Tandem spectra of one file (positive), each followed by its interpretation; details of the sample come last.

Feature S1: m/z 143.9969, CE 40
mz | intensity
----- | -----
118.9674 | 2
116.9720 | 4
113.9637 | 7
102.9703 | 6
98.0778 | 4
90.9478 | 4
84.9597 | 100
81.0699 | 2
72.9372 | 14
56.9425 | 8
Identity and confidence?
Reads as inorganic or metal-containing ion. Observed at 3.3 min.

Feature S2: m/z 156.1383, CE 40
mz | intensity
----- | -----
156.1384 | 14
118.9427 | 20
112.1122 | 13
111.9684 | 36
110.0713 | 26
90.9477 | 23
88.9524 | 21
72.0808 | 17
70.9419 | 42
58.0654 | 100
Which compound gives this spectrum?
The ion is C9H18NO+. The spectrum may be mixed. Observed at 3.3 min.

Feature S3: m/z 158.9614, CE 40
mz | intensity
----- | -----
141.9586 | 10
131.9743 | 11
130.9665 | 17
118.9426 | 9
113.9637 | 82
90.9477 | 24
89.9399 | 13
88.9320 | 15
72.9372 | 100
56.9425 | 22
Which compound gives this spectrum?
Reads as inorganic or metal-containing ion. The spectrum may be mixed. Observed at 3.3 min.

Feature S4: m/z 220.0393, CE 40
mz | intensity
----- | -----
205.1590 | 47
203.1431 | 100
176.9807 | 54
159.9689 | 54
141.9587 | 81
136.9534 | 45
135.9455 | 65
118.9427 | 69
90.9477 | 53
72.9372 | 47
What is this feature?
Reads as inorganic or metal-containing ion. Observed at 3.3 min.

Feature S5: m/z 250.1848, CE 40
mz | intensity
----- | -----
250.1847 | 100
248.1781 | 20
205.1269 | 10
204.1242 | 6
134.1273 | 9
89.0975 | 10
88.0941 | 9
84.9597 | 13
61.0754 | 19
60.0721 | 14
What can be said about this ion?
Precursor loses C2H7N to 205.1269. Observed at 3.3 min.

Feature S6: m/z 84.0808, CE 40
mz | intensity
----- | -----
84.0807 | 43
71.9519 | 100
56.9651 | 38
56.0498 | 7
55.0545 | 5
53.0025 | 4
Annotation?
The ion is C5H10N+. May be an in-source fragment. Much of the strong signal is not assigned to this ion. Observed at 3.4 min.

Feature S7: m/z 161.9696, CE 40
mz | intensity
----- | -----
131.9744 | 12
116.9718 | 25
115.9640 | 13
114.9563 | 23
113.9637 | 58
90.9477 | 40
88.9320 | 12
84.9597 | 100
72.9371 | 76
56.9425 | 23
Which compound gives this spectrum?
Reads as inorganic or metal-containing ion. Observed at 3.4 min.

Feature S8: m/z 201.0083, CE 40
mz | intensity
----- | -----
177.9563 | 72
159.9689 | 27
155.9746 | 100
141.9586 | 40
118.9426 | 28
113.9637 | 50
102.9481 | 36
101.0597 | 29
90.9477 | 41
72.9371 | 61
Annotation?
Reads as inorganic or metal-containing ion. The spectrum may be mixed. Observed at 3.4 min.

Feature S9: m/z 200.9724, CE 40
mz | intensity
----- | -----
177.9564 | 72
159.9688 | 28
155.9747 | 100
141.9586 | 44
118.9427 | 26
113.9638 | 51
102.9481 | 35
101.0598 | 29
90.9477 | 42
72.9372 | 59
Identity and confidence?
Reads as inorganic or metal-containing ion. The spectrum may be mixed. Observed at 3.4 min.

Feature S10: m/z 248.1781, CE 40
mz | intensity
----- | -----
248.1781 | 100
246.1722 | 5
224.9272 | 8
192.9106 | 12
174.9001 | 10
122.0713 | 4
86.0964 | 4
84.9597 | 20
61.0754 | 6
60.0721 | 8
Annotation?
Small ions: 86.0964 C5H12N+. Possible markers: 86.0964 (leucine or isoleucine immonium). Observed at 3.4 min.

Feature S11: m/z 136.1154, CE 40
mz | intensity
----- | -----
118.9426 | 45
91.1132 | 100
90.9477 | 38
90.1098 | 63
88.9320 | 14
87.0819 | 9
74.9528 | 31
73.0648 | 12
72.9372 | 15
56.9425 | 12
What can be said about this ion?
Precursor loses CH2O2 to 90.1098. The spectrum may be mixed. Observed at 3.4 min.

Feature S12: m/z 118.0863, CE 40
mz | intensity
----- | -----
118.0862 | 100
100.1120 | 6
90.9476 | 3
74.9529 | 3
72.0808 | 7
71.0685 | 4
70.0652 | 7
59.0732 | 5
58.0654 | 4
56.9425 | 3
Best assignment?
The ion is C5H12NO2+. Observed at 3.4 min.

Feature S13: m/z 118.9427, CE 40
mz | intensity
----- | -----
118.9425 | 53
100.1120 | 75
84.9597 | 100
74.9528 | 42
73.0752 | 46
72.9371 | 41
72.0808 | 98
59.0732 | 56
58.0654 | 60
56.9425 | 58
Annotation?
Precursor loses CO2 to 74.9528, CH2O2 to 72.9371. Observed at 3.4 min.

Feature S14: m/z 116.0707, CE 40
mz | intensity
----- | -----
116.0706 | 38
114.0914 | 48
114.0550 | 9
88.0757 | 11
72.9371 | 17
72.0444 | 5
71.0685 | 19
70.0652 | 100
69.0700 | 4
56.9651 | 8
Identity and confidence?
Precursor loses CO to 88.0757, CH2O2 to 70.0652. Small ions: 114.0550 C5H8NO2+, 88.0757 C4H10NO+, 72.0444 C3H6NO+, 70.0652 C4H8N+. Possible markers: 70.0652 (proline immonium). Observed at 3.4 min.

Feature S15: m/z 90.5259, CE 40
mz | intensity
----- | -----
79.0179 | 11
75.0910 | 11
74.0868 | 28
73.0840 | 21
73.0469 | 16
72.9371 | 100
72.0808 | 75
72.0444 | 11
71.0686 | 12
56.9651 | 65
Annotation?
Unknown. The spectrum may be mixed. Observed at 3.4 min.

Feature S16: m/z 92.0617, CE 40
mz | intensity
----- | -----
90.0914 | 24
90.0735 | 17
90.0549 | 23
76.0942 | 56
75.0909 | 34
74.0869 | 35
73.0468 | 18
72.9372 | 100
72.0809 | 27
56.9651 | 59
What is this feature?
Unknown. Observed at 3.4 min.

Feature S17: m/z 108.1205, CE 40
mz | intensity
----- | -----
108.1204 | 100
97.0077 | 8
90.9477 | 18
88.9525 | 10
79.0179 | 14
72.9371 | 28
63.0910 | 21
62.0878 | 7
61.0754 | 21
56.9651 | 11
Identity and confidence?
Unknown. Observed at 3.4 min.

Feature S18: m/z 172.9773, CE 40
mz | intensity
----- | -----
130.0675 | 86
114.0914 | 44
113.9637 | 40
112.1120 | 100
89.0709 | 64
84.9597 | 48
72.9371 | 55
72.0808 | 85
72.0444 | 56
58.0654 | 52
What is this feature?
Unknown. The spectrum may be mixed. Observed at 3.4 min.

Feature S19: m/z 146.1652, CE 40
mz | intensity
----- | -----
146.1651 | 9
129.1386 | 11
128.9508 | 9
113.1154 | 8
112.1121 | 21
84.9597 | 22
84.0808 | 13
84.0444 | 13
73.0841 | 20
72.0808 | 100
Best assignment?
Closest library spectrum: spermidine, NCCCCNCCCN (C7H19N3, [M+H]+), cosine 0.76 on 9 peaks; too weak to name it. Precursor loses NH3 to 129.1386. Small ions: 129.1386 C7H17N2+, 72.0808 C4H10N+. Observed at 3.4 min.

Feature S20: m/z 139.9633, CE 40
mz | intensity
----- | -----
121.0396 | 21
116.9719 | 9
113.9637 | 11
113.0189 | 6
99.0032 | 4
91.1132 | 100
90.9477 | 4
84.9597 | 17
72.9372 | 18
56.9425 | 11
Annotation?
Reads as inorganic or metal-containing ion. A better scan would help confirm this. The spectrum may be mixed. Observed at 3.4 min.

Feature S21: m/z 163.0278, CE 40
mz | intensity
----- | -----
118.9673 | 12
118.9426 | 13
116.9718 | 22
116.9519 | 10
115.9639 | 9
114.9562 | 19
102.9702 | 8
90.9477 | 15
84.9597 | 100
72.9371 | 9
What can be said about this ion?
Reads as inorganic or metal-containing ion. The spectrum may be mixed. Observed at 3.4 min.

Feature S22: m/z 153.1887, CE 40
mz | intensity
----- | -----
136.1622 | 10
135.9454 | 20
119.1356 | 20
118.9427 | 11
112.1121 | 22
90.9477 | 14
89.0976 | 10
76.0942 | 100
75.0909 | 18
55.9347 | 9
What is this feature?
Precursor loses NH3 to 136.1622. Observed at 3.4 min.

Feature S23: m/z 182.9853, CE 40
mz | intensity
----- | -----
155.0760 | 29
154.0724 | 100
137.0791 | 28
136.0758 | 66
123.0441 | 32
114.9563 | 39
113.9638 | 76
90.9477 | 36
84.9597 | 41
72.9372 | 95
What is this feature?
Reads as inorganic or metal-containing ion. Observed at 3.4 min.

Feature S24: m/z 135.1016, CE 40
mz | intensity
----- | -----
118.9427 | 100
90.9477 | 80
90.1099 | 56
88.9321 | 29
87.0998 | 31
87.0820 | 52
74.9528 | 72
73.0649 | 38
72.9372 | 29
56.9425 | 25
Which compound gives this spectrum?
C6H15O3+; most likely C6H14O3 as [M+H]+. No structure assigned. Much of the strong signal is not assigned to this ion. Observed at 3.4 min.

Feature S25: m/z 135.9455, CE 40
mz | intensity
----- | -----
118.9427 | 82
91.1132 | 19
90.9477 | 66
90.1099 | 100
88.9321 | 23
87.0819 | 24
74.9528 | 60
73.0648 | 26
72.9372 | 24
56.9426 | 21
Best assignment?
Likely iron adduct ion: FeCH4O4+. The spectrum may be mixed. Observed at 3.4 min.

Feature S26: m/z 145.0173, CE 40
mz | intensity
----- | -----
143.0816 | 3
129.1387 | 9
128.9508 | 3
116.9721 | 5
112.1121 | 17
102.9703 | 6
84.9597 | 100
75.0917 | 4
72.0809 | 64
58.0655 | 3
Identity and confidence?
Unassigned. The spectrum may be mixed. Observed at 3.4 min.

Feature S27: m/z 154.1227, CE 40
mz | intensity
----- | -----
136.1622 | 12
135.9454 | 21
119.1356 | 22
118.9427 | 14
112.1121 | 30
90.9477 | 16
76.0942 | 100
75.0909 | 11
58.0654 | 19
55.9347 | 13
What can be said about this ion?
C9H16NO+; most likely C9H15NO as [M+H]+. No structure assigned. Much of the strong signal is not assigned to this ion. The spectrum may be mixed. Observed at 3.4 min.

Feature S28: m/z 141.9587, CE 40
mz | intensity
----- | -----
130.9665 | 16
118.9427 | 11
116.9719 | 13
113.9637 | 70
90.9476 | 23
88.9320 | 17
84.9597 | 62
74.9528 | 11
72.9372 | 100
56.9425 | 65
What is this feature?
Reads as inorganic or metal-containing ion. Observed at 3.4 min.

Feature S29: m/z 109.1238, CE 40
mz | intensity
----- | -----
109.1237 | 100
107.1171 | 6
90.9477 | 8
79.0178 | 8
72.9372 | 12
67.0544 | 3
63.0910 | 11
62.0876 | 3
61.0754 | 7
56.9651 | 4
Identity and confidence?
Not annotated. Observed at 3.4 min.

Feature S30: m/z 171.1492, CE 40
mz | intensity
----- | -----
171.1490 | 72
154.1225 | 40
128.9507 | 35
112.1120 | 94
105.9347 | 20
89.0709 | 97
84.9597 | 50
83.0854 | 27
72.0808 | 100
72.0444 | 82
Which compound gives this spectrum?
C9H19N2O+; most likely C9H18N2O as [M+H]+. No structure assigned. Observed at 3.4 min.
Peak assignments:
- m/z 72.0444 C3H6NO+ (loss of C6H13N)
- m/z 72.0808 C4H10N+ (loss of C5H9NO)
- m/z 83.0854 C6H11+ (loss of C3H8N2O)
- m/z 89.0709 C3H9N2O+ (loss of C6H10)
- m/z 112.1120 C7H14N+ (loss of C2H5NO)
- m/z 154.1225 C9H16NO+ (loss of NH3)
- m/z 171.1490 precursor

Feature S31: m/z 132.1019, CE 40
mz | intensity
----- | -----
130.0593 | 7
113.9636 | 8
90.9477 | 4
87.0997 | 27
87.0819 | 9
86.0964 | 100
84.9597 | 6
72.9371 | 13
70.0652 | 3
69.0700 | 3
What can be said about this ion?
Precursor loses CH2O2 to 86.0964. Small ions: 86.0964 C5H12N+. Possible markers: 86.0964 (leucine or isoleucine immonium). Observed at 3.5 min.

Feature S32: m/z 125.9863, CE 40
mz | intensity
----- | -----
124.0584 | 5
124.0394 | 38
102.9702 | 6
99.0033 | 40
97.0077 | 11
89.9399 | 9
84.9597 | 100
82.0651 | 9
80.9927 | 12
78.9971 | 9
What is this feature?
Not annotated. Observed at 3.5 min.

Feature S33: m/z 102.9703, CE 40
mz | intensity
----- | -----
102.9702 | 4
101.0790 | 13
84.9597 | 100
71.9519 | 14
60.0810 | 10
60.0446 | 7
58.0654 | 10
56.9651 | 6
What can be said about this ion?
Reads as inorganic or metal-containing ion. Observed at 3.5 min.

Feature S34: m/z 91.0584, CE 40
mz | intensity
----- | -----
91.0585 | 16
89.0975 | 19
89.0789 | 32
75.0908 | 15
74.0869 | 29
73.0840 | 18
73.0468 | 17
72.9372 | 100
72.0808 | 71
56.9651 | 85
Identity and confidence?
Ion formula probably C3H8NO2+. The selected precursor is its M+1 isotope peak. The spectrum may be mixed. Observed at 3.5 min.

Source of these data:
Organism: Caenorhabditis elegans
Method: positive mode
Treatment: heat shock
Extract: Unfractionated
Title: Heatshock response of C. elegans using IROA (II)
